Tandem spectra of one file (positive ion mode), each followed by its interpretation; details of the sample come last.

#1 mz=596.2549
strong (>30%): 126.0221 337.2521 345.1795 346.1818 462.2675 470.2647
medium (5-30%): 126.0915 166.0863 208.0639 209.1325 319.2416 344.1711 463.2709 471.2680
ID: Ion formula probably C26H46NO10S2+. Retention 3.4 min.
Ranked candidates for C26H45NO10S2 [M+H]+: 3-Sulfocholyltaurine, CC(CCC(=O)NCCS(=O)(=O)O)C1CCC2C3C(O)CC4CC(OS(=O)(=O)O)CCC4(C)C3CC(O)C12C 35% | something else 65%

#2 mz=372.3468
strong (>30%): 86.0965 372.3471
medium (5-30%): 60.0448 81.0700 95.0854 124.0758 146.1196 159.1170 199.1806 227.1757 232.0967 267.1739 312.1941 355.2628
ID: Ion formula probably C22H46NO3+. A better scan would help confirm this. Retention 3.3 min.

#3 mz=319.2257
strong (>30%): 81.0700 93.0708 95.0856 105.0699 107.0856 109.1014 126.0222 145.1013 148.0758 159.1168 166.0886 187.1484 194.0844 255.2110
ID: Losses from the precursor: CH2O2 + H2O to 255.2110. Small ions: 145.1013 C11H13+, 107.0856 C8H11+, 105.0699 C8H9+, 95.0856 C7H11+, 81.0700 C6H9+. Formula: undetermined. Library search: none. Retention 3.4 min.

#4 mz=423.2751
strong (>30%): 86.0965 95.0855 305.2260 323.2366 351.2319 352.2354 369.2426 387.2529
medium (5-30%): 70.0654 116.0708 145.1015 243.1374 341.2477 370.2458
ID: Losses from the precursor: 2 H2O to 387.2529, 3 H2O to 369.2426. Small ions: 145.1015 C11H13+, 116.0708 C5H10NO2+, 95.0855 C7H11+, 86.0965 C5H12N+, 70.0654 C4H8N+. Commonly read as 86.0965 (leucine or isoleucine immonium), 70.0654 (proline immonium), though other structures fit. Tentative formulas, best first: C25H35N4O2+ (91% of fragment height). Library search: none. Retention 3.3 min.

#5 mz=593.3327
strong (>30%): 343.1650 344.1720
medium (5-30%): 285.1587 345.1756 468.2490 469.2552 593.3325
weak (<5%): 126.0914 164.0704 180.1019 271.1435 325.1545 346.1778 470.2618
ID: Peaks explained: 468.2490 C26H34N3O5+, 343.1650 C19H23N2O4+. Ion C33H45N4O6+, likely [M+H]+ of C33H44N4O6; structure open. Class: Tetrapyrroles and derivatives. Retention 3.3 min.
Ranked candidates for C33H44N4O6 [M+H]+: CCC1=C(C)C(Cc2[nH]c(C=C3N=C(CC4NC(=O)C(C)C4CC)C(C)=C3CCC(=O)O)c(CCC(=O)O)c2C)NC1=O (in silico) 16% | something else 84%

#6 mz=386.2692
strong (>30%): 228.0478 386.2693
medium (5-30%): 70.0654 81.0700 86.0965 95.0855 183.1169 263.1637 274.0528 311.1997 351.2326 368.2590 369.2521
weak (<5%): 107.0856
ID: Losses from the precursor: H2O to 368.2590, H2O + NH3 to 351.2326. Ion formula probably C24H36NO3+. A better scan would help confirm this. Retention 3.4 min.

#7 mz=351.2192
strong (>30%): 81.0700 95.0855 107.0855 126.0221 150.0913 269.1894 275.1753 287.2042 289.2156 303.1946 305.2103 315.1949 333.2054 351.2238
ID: Losses from the precursor: CH2O2 + H2O to 287.2042. Small ions: 107.0855 C8H11+, 95.0855 C7H11+, 81.0700 C6H9+. Formula: undetermined. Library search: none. Retention 3.5 min.

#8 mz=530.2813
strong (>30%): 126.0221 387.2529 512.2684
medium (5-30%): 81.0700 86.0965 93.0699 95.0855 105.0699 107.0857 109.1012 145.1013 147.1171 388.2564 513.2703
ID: Ion formula probably C26H44NO8S+. Retention 3.4 min.

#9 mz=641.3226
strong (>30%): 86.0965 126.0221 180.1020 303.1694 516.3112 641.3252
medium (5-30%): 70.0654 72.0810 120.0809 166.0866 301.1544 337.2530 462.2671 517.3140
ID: Small ions: 120.0809 C8H10N+, 86.0965 C5H12N+, 72.0810 C4H10N+, 70.0654 C4H8N+. Commonly read as 120.0809 (phenylalanine immonium), 86.0965 (leucine or isoleucine immonium), 70.0654 (proline immonium), though other structures fit. Formula: undetermined. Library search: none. Retention 3.4 min.

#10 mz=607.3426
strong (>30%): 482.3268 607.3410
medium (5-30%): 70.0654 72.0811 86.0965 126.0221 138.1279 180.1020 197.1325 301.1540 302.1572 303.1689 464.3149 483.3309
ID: Small ions: 138.1279 C9H16N+, 86.0965 C5H12N+, 72.0811 C4H10N+, 70.0654 C4H8N+. Commonly read as 70.0654 (proline immonium), though other structures fit. Tentative formulas, best first: C32H51N2O7S+ (97% of fragment height). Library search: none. Retention 3.4 min.

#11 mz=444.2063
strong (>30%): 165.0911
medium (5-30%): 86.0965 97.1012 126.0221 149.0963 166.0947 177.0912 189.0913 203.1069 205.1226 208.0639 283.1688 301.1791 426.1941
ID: Losses from the precursor: H2O to 426.1941. Small ions: 97.1012 C7H13+, 86.0965 C5H12N+. Formula: undetermined. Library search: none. Retention 3.3 min.

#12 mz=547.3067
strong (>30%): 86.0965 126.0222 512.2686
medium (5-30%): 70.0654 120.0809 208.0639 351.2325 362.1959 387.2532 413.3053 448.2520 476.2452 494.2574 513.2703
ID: Losses from the precursor: H2O + NH3 to 512.2686. Small ions: 120.0809 C8H10N+, 86.0965 C5H12N+, 70.0654 C4H8N+. Commonly read as 120.0809 (phenylalanine immonium), 86.0965 (leucine or isoleucine immonium), 70.0654 (proline immonium), though other structures fit. Formula: undetermined. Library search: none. Retention 3.4 min.

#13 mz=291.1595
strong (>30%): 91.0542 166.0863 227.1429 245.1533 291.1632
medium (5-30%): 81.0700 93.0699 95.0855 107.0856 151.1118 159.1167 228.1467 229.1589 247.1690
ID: Losses from the precursor: CO2 to 247.1690, CH2O2 to 245.1533, CH2O2 + H2O to 227.1429, C5H8O4 to 159.1167. Small ions: 159.1167 C12H15+, 95.0855 C7H11+, 93.0699 C7H9+, 91.0542 C7H7+, 81.0700 C6H9+. Commonly read as 91.0542 (benzyl or tropylium), though other structures fit. Formula: undetermined. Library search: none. Retention 3.4 min.

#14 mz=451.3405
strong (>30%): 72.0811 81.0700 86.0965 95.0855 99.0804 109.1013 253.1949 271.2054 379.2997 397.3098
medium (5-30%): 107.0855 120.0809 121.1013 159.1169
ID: Losses from the precursor: 3 H2O to 397.3098. Small ions: 109.1013 C8H13+, 95.0855 C7H11+, 86.0965 C5H12N+, 81.0700 C6H9+, 72.0811 C4H10N+. Commonly read as 86.0965 (leucine or isoleucine immonium), though other structures fit. Formula: undetermined. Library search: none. Retention 3.3 min.

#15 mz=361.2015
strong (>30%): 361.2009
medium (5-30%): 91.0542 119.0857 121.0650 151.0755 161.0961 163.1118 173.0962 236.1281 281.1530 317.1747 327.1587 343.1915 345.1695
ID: Losses from the precursor: H2O to 343.1915. Small ions: 119.0857 C9H11+, 91.0542 C7H7+. Commonly read as 91.0542 (benzyl or tropylium), though other structures fit. Formula: undetermined. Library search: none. Retention 3.5 min.

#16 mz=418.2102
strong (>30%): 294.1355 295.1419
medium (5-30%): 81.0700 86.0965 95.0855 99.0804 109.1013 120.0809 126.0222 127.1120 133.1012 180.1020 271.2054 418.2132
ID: Small ions: 120.0809 C8H10N+, 109.1013 C8H13+, 95.0855 C7H11+, 86.0965 C5H12N+, 81.0700 C6H9+. Formula: undetermined. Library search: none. Retention 3.4 min.

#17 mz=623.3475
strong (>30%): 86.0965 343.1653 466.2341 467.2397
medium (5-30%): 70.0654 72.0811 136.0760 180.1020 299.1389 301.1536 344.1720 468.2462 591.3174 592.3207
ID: Ion formula probably C34H47N4O7+. Retention 3.3 min.

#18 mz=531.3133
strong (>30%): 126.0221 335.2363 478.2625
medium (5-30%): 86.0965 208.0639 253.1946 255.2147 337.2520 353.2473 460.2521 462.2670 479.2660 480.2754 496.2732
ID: Assigned ions: 478.2625 C26H40NO5S+, 460.2521 C26H38NO4S+, 253.1946 C19H25+, 208.0639 C7H14NO4S+, 126.0221 C2H8NO3S+, 86.0965 C5H12N+. Ion formula probably C26H47N2O7S+. Class: Steroids and steroid derivatives. Retention 3.3 min.
Ranked candidates for C26H43NO7S [M+NH4]+: CC(CCC(=O)NCCS(=O)(=O)O)C1CCC2C3C(=O)C(O)C4CC(O)CCC4(C)C3CCC12C (in silico) 14% | something else 86%

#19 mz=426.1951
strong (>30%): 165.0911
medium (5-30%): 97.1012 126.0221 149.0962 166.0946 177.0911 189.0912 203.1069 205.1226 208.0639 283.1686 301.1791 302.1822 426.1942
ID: Peaks explained: 301.1791 C19H25O3+, 203.1069 C13H15O2+, 165.0911 C10H13O2+. Ion C21H32NO6S+, likely [M+H]+ of C21H31NO6S; structure open. Retention 3.3 min.

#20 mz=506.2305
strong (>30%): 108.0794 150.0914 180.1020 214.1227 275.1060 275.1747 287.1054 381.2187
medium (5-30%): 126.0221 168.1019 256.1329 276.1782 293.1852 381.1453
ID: Formula: undetermined. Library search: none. Retention 3.2 min.

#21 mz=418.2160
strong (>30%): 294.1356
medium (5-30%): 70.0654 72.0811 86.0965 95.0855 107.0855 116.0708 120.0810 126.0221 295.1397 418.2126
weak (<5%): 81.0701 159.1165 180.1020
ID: Small ions: 120.0810 C8H10N+, 116.0708 C5H10NO2+, 86.0965 C5H12N+, 72.0811 C4H10N+, 70.0654 C4H8N+. Commonly read as 120.0810 (phenylalanine immonium), 86.0965 (leucine or isoleucine immonium), 70.0654 (proline immonium), though other structures fit. Formula: undetermined. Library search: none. Retention 3.3 min.

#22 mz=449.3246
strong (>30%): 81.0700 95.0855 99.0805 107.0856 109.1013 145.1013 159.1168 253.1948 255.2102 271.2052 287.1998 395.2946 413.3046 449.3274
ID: Losses from the precursor: 2 H2O to 413.3046, 3 H2O to 395.2946. Small ions: 159.1168 C12H15+, 145.1013 C11H13+, 109.1013 C8H13+, 107.0856 C8H11+, 81.0700 C6H9+. Formula: undetermined. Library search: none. Retention 3.4 min.

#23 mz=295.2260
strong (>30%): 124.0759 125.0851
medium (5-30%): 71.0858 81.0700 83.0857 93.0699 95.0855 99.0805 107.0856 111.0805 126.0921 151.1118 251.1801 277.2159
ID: Losses from the precursor: H2O to 277.2159. Composition C18H31O3+; not identified further. Retention 3.3 min.

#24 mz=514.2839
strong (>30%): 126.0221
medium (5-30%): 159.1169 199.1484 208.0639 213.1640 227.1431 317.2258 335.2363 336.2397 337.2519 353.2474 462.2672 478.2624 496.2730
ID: Losses from the precursor: H2O to 496.2730, 2 H2O to 478.2624. Tentatively 7-oxo-taurodeoxycholate, CC(CCC(=O)NCCS(=O)(=O)O)C1CCC2C3C(=O)CC4CC(O)CCC4(C)C3CC(O)C12C (C26H43NO7S, [M+H]+). Class: Steroids and steroid derivatives. Retention 3.3 min.
Ranked candidates for C26H43NO7S [M+H]+: 7-oxo-taurodeoxycholate, CC(CCC(=O)NCCS(=O)(=O)O)C1CCC2C3C(=O)CC4CC(O)CCC4(C)C3CC(O)C12C 51% | something else 49%

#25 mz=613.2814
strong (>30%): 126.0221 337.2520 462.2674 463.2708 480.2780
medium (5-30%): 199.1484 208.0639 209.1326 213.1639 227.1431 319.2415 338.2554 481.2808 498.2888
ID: Assigned ions: 498.2888 C23H48NO6S2+, 462.2674 C22H40NO9+, 227.1431 C16H19O+, 208.0639 C7H14NO4S+, 199.1484 C15H19+, 126.0221 C2H8NO3S+. [M+NH4]+ of C26H45NO10S2; a weak lead is 3-Sulfocholyltaurine, CC(CCC(=O)NCCS(=O)(=O)O)C1CCC2C3C(O)CC4CC(OS(=O)(=O)O)CCC4(C)C3CC(O)C12C or something close to it. Class: Steroids and steroid derivatives. Retention 3.4 min.
Ranked candidates for C26H45NO10S2 [M+NH4]+: 3-Sulfocholyltaurine, CC(CCC(=O)NCCS(=O)(=O)O)C1CCC2C3C(O)CC4CC(OS(=O)(=O)O)CCC4(C)C3CC(O)C12C 28% | CC(CCC(=O)NCCS(=O)(=O)O)C1CCC2C3C(OS(=O)(=O)O)CC4CC(O)CCC4(C)C3CC(O)C12C 14% | CC(CCC(=O)NCCS(=O)(=O)O)C1CCC2C3C(O)CC4CC(O)CCC4(C)C3CC(OS(=O)(=O)O)C12C (in silico) 3% | something else 55%

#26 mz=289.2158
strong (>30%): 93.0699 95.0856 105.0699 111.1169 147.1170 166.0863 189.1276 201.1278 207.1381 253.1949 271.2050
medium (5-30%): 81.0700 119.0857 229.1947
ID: Losses from the precursor: H2O to 271.2050, 2 H2O to 253.1949, C2H4O2 to 229.1947. Ion formula probably C19H29O2+. A better scan would help confirm this. Retention 3.4 min.

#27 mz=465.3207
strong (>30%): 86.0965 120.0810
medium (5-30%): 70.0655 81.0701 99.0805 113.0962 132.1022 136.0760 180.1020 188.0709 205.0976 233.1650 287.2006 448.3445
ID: Small ions: 120.0810 C8H10N+, 86.0965 C5H12N+, 81.0701 C6H9+, 70.0655 C4H8N+. Commonly read as 120.0810 (phenylalanine immonium), 86.0965 (leucine or isoleucine immonium), 70.0655 (proline immonium), though other structures fit. Formula: undetermined. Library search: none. Retention 3.3 min.

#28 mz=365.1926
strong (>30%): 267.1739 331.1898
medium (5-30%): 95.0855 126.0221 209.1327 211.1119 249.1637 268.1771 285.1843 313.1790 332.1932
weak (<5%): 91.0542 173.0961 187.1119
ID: Ion formula probably C18H30NaO6+. The call may need more than this one scan. Retention 3.4 min.

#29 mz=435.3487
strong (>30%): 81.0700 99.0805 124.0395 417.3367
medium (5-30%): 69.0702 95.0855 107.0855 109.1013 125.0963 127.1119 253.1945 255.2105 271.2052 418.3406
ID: Losses from the precursor: H2O to 417.3367. Small ions: 109.1013 C8H13+, 107.0855 C8H11+, 95.0855 C7H11+, 81.0700 C6H9+, 69.0702 C5H9+. Formula: undetermined. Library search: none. Retention 3.5 min.

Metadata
Organism or sample type: Mus musculus
Acquired on: Q-Exactive
Preparation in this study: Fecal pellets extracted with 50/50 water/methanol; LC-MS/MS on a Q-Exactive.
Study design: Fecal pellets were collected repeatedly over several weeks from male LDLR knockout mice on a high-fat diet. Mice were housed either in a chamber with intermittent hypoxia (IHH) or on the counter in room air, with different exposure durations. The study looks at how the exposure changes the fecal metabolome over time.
Sample: latitude and longitude as deposited: 32.84 N, 117.26 W; medium: high-fat diet; time: collection 3; material: feces; extract: 50/50 water/methanol; setting: In chamber; dose: 6 weeks; cage: 6; genotype: LDLR knockout; treatment: intermittent hypoxia (IHH)
Title: Mouse Fecal Metabolites
Keywords: Mouse, Fecal, Feces
